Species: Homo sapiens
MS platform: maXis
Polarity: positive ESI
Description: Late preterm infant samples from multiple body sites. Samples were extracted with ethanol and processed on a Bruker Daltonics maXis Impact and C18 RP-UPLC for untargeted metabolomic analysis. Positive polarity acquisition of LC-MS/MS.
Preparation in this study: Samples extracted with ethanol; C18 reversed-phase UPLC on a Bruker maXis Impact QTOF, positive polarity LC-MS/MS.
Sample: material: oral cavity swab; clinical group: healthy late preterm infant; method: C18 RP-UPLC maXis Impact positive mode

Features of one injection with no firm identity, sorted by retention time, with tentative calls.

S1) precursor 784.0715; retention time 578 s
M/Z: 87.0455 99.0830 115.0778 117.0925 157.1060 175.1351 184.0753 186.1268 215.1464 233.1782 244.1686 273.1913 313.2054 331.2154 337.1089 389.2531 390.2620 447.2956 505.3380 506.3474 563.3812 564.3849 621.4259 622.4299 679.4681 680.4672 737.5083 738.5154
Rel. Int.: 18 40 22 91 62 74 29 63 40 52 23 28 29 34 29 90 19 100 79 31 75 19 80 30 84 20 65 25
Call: Low-mass fragments fit 115.0778 C6H11O2+, 99.0830 C6H11O+, 87.0455 C4H7O2+.

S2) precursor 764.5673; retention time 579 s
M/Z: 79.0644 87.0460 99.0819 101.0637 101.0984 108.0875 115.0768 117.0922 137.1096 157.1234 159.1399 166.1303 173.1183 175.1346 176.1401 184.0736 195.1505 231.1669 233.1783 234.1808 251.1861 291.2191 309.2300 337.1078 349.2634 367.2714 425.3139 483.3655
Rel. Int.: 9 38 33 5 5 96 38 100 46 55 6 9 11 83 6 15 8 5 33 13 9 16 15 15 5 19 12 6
label: - [C4H7O2+] [C6H11O+] - [C6H13O+] - [C6H11O2+] [C6H13O2+] - [C9H17O2+] [C9H19O2+] - [C9H17O3+] [C9H19O3+] - [C5H15NO4P+] - - - - - - - - - - - -
Call: Tentatively the lipid PC O-36:6 (C44H78NO7P, [M+H]+). A better scan would help confirm this.

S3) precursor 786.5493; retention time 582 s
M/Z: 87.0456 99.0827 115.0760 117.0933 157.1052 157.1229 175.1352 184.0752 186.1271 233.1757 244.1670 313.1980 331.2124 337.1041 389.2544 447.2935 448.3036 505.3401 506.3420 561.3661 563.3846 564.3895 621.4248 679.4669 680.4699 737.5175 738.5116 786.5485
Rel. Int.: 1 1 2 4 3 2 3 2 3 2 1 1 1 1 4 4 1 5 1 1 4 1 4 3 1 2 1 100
label: [C4H7O2+] [C6H11O+] [C6H11O2+] [C6H13O2+] - [C9H17O2+] [C9H19O3+] - - [C12H25O4+] [C14H23NNaO+] - - - - - - - - - - - - - - - - [precursor]
Call: Ion formula probably C44H78NNaO7P+. Another ion of the same compound would help confirm this.
